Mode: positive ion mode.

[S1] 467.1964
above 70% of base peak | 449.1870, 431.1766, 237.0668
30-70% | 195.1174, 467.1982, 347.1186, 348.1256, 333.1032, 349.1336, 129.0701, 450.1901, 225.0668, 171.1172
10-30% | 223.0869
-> Likely metal adduct ion. (p = 0.54). Observed at 21.1 min.

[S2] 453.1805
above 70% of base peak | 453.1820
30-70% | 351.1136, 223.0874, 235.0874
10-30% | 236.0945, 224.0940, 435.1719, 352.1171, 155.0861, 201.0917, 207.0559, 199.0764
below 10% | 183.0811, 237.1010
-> Neutral losses: H2O to 435.1719. Assigned ions: 351.1136 C23H15N2O2+, 223.0874 C14H11N2O+. Best ion formula, uncertain: C28H25N2O4+. (p = 0.77). Observed at 21.0 min.

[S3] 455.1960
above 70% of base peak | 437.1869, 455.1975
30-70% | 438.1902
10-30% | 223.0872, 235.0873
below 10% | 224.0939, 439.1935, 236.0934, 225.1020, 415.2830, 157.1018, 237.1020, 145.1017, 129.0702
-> Neutral losses: H2O to 437.1869. Fragment formulas: 437.1869 C28H25N2O3+, 223.0872 C14H11N2O+. Best ion formula, uncertain: C28H27N2O4+. (p = 0.58). Observed at 21.2 min.

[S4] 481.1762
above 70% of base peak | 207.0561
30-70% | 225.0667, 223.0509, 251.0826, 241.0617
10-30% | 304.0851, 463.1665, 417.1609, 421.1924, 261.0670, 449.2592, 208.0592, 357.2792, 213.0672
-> Neutral losses: H2O to 463.1665, CH2O2 + H2O to 417.1609. Ranked ion formulas (unconfirmed): C29H25N2O5+ (77% of fragment height). The first would be C29H24N2O5 as [M+H]+. Observed at 20.9 min.

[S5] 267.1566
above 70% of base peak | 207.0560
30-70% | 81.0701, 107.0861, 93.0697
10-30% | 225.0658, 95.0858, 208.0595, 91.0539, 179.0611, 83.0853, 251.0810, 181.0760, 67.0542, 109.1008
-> Low-mass fragments fit 95.0858 C7H11+, 83.0853 C6H11+, 81.0701 C6H9+. Observed at 21.2 min.

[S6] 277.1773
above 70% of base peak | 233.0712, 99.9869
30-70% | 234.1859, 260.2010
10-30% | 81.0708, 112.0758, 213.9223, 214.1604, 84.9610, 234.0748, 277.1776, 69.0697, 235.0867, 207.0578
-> Low-mass fragments fit 112.0758 C6H10NO+, 69.0697 C5H9+. Observed at 21.1 min.

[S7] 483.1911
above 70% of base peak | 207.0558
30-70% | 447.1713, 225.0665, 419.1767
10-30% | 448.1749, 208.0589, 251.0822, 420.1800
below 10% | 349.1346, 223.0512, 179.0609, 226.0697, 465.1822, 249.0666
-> Neutral losses: 2 H2O to 447.1713, CH2O2 + H2O to 419.1767. Peaks explained: 447.1713 C29H23N2O3+, 419.1767 C28H23N2O2+, 225.0665 C13H9N2O2+, 207.0558 C13H7N2O+. C29H27N2O5+; most likely C29H26N2O5 as [M+H]+. No structure assigned. (p = 0.78). Observed at 21.1 min.

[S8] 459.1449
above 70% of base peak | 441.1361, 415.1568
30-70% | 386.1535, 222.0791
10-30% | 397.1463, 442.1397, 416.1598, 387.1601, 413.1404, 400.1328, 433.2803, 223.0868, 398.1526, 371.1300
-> Neutral losses: H2O to 441.1361, CO2 to 415.1568, CH2O2 to 413.1404. Ranked ion formulas (unconfirmed): C28H19N4O3+ (71% of fragment height). Observed at 20.9 min.

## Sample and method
Source: Pseudomonas aurantiaca
Acquired on: maXis
Preparation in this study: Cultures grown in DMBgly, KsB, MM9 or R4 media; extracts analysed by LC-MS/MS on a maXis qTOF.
Medium: KsB
Strain: PB-St2
Data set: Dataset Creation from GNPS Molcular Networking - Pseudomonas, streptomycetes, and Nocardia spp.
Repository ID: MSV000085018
